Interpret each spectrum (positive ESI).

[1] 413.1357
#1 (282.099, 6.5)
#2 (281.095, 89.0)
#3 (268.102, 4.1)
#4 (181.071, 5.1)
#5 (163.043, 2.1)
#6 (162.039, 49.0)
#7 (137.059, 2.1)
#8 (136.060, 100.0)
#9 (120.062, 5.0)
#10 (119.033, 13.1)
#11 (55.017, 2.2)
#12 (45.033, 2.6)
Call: [M+H]+ of C15H20N6O8, probably N6-Threonylcarbamoyladenosine, CC(O)C(NC(=O)Nc1ncnc2c1ncn2C1OC(CO)C(O)C1O)C(=O)O. Class: Purine nucleosides. RT 361 s. Collision energy 20.
Annotated peaks: 119.033 C4H7O4+
Possible structures for C15H20N6O8 [M+H]+ (probability): N6-Threonylcarbamoyladenosine, CC(O)C(NC(=O)Nc1ncnc2c1ncn2C1OC(CO)C(O)C1O)C(=O)O 74%; other 26%

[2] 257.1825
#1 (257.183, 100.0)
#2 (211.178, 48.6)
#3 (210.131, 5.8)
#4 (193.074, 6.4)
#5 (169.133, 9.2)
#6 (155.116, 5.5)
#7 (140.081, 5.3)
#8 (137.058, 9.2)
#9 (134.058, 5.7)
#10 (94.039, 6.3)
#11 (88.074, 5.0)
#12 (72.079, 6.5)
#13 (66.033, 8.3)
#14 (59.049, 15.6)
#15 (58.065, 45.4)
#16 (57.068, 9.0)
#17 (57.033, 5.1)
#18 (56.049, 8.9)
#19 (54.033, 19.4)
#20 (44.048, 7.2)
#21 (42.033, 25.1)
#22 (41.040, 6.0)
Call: Tentative composition C13H25N2O3+. A better scan would help confirm this. RT 360 s. Collision energy 20.
Annotated peaks: 257.183 C13H25N2O3+ (precursor); 211.178 C12H23N2O+; 169.133 C9H17N2O+; 155.116 C8H15N2O+; 137.058 C8H9O2+; 134.058 C8H8NO+; 88.074 C4H10NO+; 72.079 C4H10N+; 66.033 C4H4N+; 59.049 C3H7O+; 58.065 C3H8N+; 57.068 C4H9+; 57.033 C3H5O+; 56.049 C3H6N+; 54.033 C3H4N+; 44.048 C2H6N+; 42.033 C2H4N+; 41.040 C3H5+

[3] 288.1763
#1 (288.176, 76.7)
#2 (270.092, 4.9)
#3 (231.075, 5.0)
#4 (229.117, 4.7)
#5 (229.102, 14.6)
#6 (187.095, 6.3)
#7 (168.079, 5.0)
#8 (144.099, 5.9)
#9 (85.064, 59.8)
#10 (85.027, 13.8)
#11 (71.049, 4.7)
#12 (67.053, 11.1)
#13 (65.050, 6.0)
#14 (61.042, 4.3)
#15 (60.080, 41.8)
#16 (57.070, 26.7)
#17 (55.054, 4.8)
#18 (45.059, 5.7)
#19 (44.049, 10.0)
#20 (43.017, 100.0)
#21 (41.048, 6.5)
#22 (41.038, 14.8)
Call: Tentative composition C14H26NO5+. RT 361 s. Collision energy 20.
Annotated peaks: 288.176 C14H26NO5+ (precursor); 187.095 C9H15O4+; 85.064 C5H9O+; 85.027 C4H5O2+; 71.049 C4H7O+; 67.053 C5H7+; 60.080 C3H10N+; 57.070 C4H9+; 55.054 C4H7+; 44.049 C2H6N+; 43.017 C2H3O+; 41.038 C3H5+

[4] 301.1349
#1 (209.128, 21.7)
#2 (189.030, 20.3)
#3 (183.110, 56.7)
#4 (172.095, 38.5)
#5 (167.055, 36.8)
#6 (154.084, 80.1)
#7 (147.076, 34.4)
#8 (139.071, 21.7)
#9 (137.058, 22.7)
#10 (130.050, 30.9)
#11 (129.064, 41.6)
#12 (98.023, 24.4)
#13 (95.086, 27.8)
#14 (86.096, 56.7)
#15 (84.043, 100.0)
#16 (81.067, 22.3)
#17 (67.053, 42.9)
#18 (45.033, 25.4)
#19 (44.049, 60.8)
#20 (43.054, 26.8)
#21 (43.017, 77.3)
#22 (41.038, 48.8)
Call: Tentative composition C13H21N2O6+. A better scan would help confirm this. RT 360 s. Collision energy 20.
Annotated peaks: 209.128 C11H17N2O2+; 183.110 C9H15N2O2+; 172.095 C8H14NO3+; 167.055 C5H11O6+; 154.084 C8H12NO2+; 147.076 C5H11N2O3+; 139.071 C3H11N2O4+; 137.058 C8H9O2+; 130.050 C5H8NO3+; 129.064 C5H9N2O2+; 98.023 C4H4NO2+; 95.086 C7H11+; 86.096 C5H12N+; 84.043 C4H6NO+; 67.053 C5H7+; 45.033 C2H5O+; 44.049 C2H6N+; 43.054 C3H7+; 43.017 C2H3O+; 41.038 C3H5+

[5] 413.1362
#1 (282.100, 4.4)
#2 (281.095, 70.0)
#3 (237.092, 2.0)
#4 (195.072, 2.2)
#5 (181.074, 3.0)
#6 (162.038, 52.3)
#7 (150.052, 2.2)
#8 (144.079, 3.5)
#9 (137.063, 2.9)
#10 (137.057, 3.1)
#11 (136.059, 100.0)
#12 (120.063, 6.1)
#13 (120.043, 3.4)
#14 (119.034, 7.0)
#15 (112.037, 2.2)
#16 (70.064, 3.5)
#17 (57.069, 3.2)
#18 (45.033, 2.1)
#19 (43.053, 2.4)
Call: [M+H]+ of C15H20N6O8, probably N6-Threonylcarbamoyladenosine, CC(O)C(NC(=O)Nc1ncnc2c1ncn2C1OC(CO)C(O)C1O)C(=O)O. Class: Purine nucleosides. RT 361 s. Collision energy 20.
Possible structures for C15H20N6O8 [M+H]+ (probability): N6-Threonylcarbamoyladenosine, CC(O)C(NC(=O)Nc1ncnc2c1ncn2C1OC(CO)C(O)C1O)C(=O)O 73%; other 27%

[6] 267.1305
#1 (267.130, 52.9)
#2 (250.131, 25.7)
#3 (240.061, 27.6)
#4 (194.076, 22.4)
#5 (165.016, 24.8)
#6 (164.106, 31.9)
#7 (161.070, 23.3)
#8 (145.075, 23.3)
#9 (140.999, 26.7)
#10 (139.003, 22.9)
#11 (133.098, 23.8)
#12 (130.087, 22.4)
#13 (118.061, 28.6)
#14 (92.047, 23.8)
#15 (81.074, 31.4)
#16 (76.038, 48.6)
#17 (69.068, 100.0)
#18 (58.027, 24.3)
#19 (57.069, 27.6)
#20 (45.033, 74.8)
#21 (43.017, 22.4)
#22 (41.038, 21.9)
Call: Tentative composition C13H19N2O4+. The call may need more than this one scan. RT 361 s. Collision energy 20.
Annotated peaks: 267.130 C13H19N2O4+ (precursor); 165.016 C8H5O4+; 164.106 C10H14NO+; 161.070 C9H9N2O+; 145.075 C9H9N2+; 133.098 C5H13N2O2+; 130.087 C6H12NO2+; 76.038 C2H6NO2+; 69.068 C5H9+; 58.027 C2H4NO+; 57.069 C4H9+; 45.033 C2H5O+; 43.017 C2H3O+; 41.038 C3H5+

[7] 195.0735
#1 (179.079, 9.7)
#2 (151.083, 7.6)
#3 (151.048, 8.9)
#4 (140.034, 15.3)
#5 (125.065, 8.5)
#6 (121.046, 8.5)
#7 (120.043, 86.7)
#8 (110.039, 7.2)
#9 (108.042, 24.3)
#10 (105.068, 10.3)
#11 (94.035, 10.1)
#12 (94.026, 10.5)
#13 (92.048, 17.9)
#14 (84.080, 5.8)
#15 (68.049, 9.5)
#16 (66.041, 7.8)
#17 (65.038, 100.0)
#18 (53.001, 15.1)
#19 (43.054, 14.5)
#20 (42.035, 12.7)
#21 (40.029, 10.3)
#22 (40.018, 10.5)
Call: Tentatively 4-Aminohippuric acid, Nc1ccc(C(=O)NCC(=O)O)cc1 (C9H10N2O3, [M+H]+). Class: Benzene and substituted derivatives. RT 360 s. Collision energy 20.
Annotated peaks: 151.048 C7H7N2O2+; 140.034 C6H6NO3+; 120.043 C7H6NO+; 108.042 C6H6NO+; 105.068 C8H9+; 94.026 C5H4NO+; 92.048 C6H6N+; 68.049 C4H6N+; 65.038 C5H5+; 53.001 C3HO+; 43.054 C3H7+; 42.035 C2H4N+; 40.018 C2H2N+
Possible structures for C9H10N2O3 [M+H]+ (probability): 4-Aminohippuric acid, Nc1ccc(C(=O)NCC(=O)O)cc1 61%; 2-Aminohippuric acid, Nc1ccccc1C(=O)NCC(=O)O 3%; other 36%

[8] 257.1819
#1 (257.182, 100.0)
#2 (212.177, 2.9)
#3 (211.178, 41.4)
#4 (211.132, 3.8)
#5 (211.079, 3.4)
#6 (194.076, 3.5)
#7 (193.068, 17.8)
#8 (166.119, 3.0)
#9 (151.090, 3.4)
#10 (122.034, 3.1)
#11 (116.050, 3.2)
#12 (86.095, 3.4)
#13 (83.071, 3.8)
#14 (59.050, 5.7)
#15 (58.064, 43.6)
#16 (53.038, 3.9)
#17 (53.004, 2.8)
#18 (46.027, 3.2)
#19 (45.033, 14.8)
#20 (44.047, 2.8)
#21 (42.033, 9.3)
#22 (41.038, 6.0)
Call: Tentative composition C13H25N2O3+. A better scan would help confirm this. RT 360 s. Collision energy 20.
Annotated peaks: 257.182 C13H25N2O3+ (precursor); 211.178 C12H23N2O+; 211.132 C12H19O3+; 116.050 C8H6N+; 86.095 C5H12N+; 59.050 C3H7O+; 58.064 C3H8N+; 53.038 C4H5+; 46.027 CH4NO+; 45.033 C2H5O+; 42.033 C2H4N+; 41.038 C3H5+

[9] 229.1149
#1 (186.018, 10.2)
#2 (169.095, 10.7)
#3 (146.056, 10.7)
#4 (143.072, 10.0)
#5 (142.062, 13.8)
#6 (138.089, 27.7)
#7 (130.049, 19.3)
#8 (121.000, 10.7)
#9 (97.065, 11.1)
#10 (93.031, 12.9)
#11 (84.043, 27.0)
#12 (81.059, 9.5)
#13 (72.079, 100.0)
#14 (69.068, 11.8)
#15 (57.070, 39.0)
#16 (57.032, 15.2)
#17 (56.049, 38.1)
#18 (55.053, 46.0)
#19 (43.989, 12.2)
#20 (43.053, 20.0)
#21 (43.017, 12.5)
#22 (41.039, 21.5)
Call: Tentative composition C10H17N2O4+. A better scan would help confirm this. RT 361 s. Collision energy 20.
Annotated peaks: 169.095 C8H13N2O2+; 138.089 C8H12NO+; 130.049 C5H8NO3+; 97.065 C6H9O+; 84.043 C4H6NO+; 72.079 C4H10N+; 69.068 C5H9+; 57.070 C4H9+; 57.032 C3H5O+; 56.049 C3H6N+; 55.053 C4H7+; 43.053 C3H7+; 43.017 C2H3O+; 41.039 C3H5+

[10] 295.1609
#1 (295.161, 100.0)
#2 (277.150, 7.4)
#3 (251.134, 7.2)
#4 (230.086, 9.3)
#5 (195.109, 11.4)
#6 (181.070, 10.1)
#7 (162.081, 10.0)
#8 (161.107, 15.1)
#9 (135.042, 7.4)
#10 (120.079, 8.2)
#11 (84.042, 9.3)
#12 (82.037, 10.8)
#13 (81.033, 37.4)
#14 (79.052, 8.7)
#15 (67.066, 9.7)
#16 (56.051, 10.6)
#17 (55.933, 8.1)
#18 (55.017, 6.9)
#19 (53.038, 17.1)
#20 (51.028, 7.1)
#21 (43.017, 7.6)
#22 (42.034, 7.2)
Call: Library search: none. Formula candidates: C13H24N2NaO4+ (score 0.13, explains 77%); C10H23N4O6+ (score 0.12, explains 77%). Precursor loses H2O to 277.150. By mass alone: 56.051 C3H6N+, 55.017 C3H3O+, 43.017 C2H3O+, 42.034 C2H4N+. RT 360 s. Collision energy 20.

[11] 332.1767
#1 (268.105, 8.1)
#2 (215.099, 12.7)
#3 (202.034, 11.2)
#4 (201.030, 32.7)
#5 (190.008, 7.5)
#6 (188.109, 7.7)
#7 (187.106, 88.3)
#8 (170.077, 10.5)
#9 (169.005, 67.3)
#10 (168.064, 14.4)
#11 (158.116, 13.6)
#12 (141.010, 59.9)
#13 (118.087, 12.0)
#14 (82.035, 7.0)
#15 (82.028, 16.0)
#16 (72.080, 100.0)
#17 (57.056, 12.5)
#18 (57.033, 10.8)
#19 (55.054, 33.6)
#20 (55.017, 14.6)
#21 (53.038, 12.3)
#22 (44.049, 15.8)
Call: C14H26N3O6+; most likely C14H25N3O6 as [M+H]+. No structure assigned. RT 360 s. Collision energy 20.
Annotated peaks: 190.008 C4H4N3O6+; 187.106 C8H15N2O3+; 170.077 C3H12N3O5+; 168.064 C8H10NO3+; 158.116 C8H16NO2+; 118.087 C5H12NO2+; 82.028 C4H4NO+; 72.080 C4H10N+; 57.033 C3H5O+; 55.054 C4H7+; 55.017 C3H3O+; 53.038 C4H5+; 44.049 C2H6N+

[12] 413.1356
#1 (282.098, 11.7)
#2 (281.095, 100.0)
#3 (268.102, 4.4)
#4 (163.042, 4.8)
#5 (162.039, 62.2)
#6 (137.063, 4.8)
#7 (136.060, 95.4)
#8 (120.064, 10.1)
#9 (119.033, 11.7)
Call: [M+H]+ of C15H20N6O8, probably N6-Threonylcarbamoyladenosine, CC(O)C(NC(=O)Nc1ncnc2c1ncn2C1OC(CO)C(O)C1O)C(=O)O. Class: Purine nucleosides. RT 361 s. Collision energy 20.
Annotated peaks: 120.064 C4H10NO3+ (piece *NC(C(=O)O)C(C)O)
Possible structures for C15H20N6O8 [M+H]+ (probability): N6-Threonylcarbamoyladenosine, CC(O)C(NC(=O)Nc1ncnc2c1ncn2C1OC(CO)C(O)C1O)C(=O)O 75%; other 25%

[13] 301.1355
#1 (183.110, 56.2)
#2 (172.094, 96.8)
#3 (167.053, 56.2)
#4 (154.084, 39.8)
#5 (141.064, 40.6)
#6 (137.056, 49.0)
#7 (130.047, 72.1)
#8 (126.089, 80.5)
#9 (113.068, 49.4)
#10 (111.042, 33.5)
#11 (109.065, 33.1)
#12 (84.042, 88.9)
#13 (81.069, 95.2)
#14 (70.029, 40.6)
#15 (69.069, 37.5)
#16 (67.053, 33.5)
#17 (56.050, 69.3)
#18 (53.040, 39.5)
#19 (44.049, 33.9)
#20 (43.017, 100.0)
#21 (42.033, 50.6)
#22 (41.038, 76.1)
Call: Tentative composition C13H21N2O6+. A better scan would help confirm this. RT 360 s. Collision energy 20.
Annotated peaks: 183.110 C9H15N2O2+; 172.094 C8H14NO3+; 167.053 C5H11O6+; 154.084 C8H12NO2+; 141.064 C6H9N2O2+; 137.056 C3H9N2O4+; 111.042 C6H7O2+; 109.065 C7H9O+; 84.042 C4H6NO+; 81.069 C6H9+; 70.029 C3H4NO+; 69.069 C5H9+; 67.053 C5H7+; 56.050 C3H6N+; 53.040 C4H5+; 44.049 C2H6N+; 43.017 C2H3O+; 42.033 C2H4N+; 41.038 C3H5+

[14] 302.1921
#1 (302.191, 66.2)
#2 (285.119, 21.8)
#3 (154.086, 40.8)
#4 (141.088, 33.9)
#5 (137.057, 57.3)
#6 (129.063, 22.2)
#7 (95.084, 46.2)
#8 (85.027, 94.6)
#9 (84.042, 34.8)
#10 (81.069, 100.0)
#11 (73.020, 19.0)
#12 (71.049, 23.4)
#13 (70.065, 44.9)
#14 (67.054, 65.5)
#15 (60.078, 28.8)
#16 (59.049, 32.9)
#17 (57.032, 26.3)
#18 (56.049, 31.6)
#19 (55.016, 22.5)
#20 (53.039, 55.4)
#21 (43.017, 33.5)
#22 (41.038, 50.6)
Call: Tentative composition C15H28NO5+. A better scan would help confirm this. RT 359 s. Collision energy 20.
Annotated peaks: 302.191 C15H28NO5+ (precursor); 154.086 C8H12NO2+; 137.057 C8H9O2+; 95.084 C7H11+; 85.027 C4H5O2+; 81.069 C6H9+; 71.049 C4H7O+; 70.065 C4H8N+; 67.054 C5H7+; 59.049 C3H7O+; 57.032 C3H5O+; 56.049 C3H6N+; 55.016 C3H3O+; 53.039 C4H5+; 43.017 C2H3O+; 41.038 C3H5+

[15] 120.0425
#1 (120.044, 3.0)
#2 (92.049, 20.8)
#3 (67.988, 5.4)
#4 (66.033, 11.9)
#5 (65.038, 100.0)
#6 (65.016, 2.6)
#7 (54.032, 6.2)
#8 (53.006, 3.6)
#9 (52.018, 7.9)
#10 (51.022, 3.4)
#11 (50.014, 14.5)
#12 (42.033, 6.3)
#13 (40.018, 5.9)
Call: C7H6NO+; most likely C7H5NO as [M+H]+. No structure assigned. RT 361 s. Collision energy 20.
Annotated peaks: 120.044 C7H6NO+ (precursor); 92.049 C6H6N+; 66.033 C4H4N+; 65.038 C5H5+; 54.032 C3H4N+; 52.018 C3H2N+; 40.018 C2H2N+
Possible structures (probability): Benzisoxazole, c1ccc2oncc2c1 as [M+H]+ 9%; Benzoxazole, c1ccc2ocnc2c1 as [M+H]+ 9%; Anthranil, c1ccc2nocc2c1 as [M+H]+ 6%; 2-Aminobenzoic acid, Nc1ccccc1C(=O)O as [M+H-H2O]+ 3%; other 73%

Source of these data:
Species: Homo sapiens
Instrument: Bruker TIMS tof MS
Sample metadata: extract: FASP filtrate; material: urine; chromatography: Reversed phase; Bruker Intensity Solo 1.8 C18-2 (2.1 × 100 mm 1.8 μm 90 Å); factor: Metabolite peak Area; sample source: Urine
Data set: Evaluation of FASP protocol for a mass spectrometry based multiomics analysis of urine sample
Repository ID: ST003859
